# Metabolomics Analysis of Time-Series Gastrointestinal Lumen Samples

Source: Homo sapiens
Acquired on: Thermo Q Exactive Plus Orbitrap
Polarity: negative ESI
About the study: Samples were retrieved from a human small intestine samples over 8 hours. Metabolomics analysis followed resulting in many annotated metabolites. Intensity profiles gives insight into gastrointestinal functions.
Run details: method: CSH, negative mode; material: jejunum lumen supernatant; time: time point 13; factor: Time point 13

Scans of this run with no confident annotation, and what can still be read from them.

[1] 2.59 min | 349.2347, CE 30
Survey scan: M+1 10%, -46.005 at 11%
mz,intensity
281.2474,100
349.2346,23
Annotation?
The ion is C19H34NaO4-. This ion alone may not settle the call. Confidence 0.98.
Peak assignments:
- 281.2474: C18H33O2- (loss of CHNaO2)
- 349.2346: precursor

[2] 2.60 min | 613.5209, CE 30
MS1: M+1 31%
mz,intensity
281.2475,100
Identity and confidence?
Best ion formula, uncertain: C37H71O6-.

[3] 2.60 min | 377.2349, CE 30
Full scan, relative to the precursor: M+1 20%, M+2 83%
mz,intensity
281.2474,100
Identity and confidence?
Best ion formula, uncertain: C19H37O5S-. A better scan would help confirm this. Confidence 0.77.
Peak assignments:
- 281.2474: C18H33O2- (loss of CH4O3S)
Chance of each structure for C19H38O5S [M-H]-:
- 1-methoxy-1-oxooctadecane-2-sulfonic acid, CCCCCCCCCCCCCCCCC(C(=O)OC)S(=O)(=O)O 0.15
- 18-methoxy-18-oxooctadecane-9-sulfonic acid, CCCCCCCCC(CCCCCCCCC(=O)OC)S(=O)(=O)O 0.04
- other 0.81

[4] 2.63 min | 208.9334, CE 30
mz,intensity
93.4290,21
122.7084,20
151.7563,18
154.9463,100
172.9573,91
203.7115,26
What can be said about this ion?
The ion is C7H4Cl3O-. A better scan would help confirm this.

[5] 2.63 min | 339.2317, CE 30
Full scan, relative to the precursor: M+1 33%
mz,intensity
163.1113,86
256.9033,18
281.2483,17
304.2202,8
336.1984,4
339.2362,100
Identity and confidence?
Candidate ion formulas, none certain: C23H31O2- (41% of fragment height).

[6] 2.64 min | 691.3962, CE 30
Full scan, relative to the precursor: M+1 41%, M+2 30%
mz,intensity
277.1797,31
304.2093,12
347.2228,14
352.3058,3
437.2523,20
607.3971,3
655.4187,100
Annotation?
C39H60ClO8-; most likely C39H60O8 as [M+Cl]-. No structure assigned. Confidence 0.84.
Peak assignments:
- 277.1797: C17H25O3-
- 437.2523: C24H37O7-
- 655.4187: C39H59O8- (loss of HCl)
Chance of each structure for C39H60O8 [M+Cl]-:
- CC(C)(C)c1cc(CCC(=O)OCC(CO)(CO)COC(=O)CCc2cc(C(C)(C)C)c(O)c(C(C)(C)C)c2)cc(C(C)(C)C)c1O 0.50
- CC(C)(C)c1cc(CCC(=O)OCOCCCOCOC(=O)CCc2cc(C(C)(C)C)c(O)c(C(C)(C)C)c2)cc(C(C)(C)C)c1O 0.03
- CC(COCOC(=O)CCc1cc(C(C)(C)C)c(O)c(C(C)(C)C)c1)OCOC(=O)CCc1cc(C(C)(C)C)c(O)c(C(C)(C)C)c1 0.03
- other 0.44

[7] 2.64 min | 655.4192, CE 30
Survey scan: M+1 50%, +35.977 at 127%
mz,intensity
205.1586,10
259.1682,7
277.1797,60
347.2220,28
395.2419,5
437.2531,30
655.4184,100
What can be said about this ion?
Tentatively CC(C)(C)c1cc(CCC(=O)OCC(CO)(CO)COC(=O)CCc2cc(C(C)(C)C)c(O)c(C(C)(C)C)c2)cc(C(C)(C)C)c1O (C39H60O8, [M-H]-). Class: Benzene and substituted derivatives. Confidence 0.65.
Peak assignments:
- 205.1586: C14H21O-
- 259.1682: C17H23O2-
- 277.1797: C17H25O3-
- 347.2220: C21H31O4-
- 395.2419: C22H35O6-
- 437.2531: C24H37O7-
- 655.4184: precursor
Chance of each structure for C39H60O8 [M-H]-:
- CC(C)(C)c1cc(CCC(=O)OCC(CO)(CO)COC(=O)CCc2cc(C(C)(C)C)c(O)c(C(C)(C)C)c2)cc(C(C)(C)C)c1O 0.65
- other 0.35

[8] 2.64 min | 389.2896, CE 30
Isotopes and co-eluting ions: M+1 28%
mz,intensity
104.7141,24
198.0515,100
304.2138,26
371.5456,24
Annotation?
Best ion formula, uncertain: C21H41O6-. A better scan would help confirm this.

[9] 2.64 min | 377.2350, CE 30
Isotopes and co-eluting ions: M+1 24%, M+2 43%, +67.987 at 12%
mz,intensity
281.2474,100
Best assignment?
Best ion formula, uncertain: C19H37O5S-. A better scan would help confirm this. Confidence 0.77.
Peak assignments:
- 281.2474: C18H33O2- (loss of CH4O3S)
Chance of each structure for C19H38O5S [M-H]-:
- 1-methoxy-1-oxooctadecane-2-sulfonic acid, CCCCCCCCCCCCCCCCC(C(=O)OC)S(=O)(=O)O 0.15
- 18-methoxy-18-oxooctadecane-9-sulfonic acid, CCCCCCCCC(CCCCCCCCC(=O)OC)S(=O)(=O)O 0.04
- other 0.81

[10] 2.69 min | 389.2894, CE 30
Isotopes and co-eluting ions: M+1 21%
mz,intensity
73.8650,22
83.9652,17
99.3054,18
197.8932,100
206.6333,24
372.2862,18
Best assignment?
Best ion formula, uncertain: C21H41O6-. A better scan would help confirm this. Some main peaks are unassigned, so the spectrum may be mixed.

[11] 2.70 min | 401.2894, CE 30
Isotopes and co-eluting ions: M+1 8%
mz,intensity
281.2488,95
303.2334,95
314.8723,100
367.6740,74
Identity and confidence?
Best ion formula, uncertain: C22H41O6-.

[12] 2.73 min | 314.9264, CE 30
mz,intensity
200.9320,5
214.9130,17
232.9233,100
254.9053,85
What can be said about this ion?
Reads as inorganic or metal-containing ion. Confidence 0.80.

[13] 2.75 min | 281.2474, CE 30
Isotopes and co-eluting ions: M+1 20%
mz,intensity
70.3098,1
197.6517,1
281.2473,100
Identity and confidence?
Best ion formula, uncertain: C18H33O2-. A better scan would help confirm this.

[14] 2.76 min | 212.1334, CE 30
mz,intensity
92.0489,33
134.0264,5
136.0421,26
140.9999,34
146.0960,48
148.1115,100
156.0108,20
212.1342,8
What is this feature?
Unassigned. The spectrum may be mixed.

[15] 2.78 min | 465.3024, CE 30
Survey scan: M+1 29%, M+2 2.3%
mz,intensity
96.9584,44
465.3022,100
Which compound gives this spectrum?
[M-H]- of C27H46O4S; a weak lead is cholesterol sulfate, CC(C)CCCC(C)C1CCC2C3CC=C4CC(OS(=O)(=O)O)CCC4(C)C3CCC12C or something close to it. Class: Steroids and steroid derivatives. A better scan would help confirm this. Confidence 0.54.
Peak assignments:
- 96.9584: HO4S-
- 465.3022: precursor
Chance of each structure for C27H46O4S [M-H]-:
- cholesterol sulfate, CC(C)CCCC(C)C1CCC2C3CC=C4CC(OS(=O)(=O)O)CCC4(C)C3CCC12C 0.29
- CC(CCC(C)(C)C)C1CCC2C3CC=C4CC(OS(=O)(=O)O)CCC4(C)C3CCC12C 0.14
- CC(C)CCCC(C)C1CC2C3CC=C4CC(OS(=O)(=O)O)CCC4(C)C3CCC2(C)C1 0.08
- CCCCCCCCC1CCC2C3CC=C4CC(OS(=O)(=O)O)CCC4(C)C3CCC12C 0.06
- CC(C)CCCC(C)C1CCC2C3CC=C4CCCC(OS(=O)(=O)O)C4(C)C3CCC12C 0.04
- other 0.39
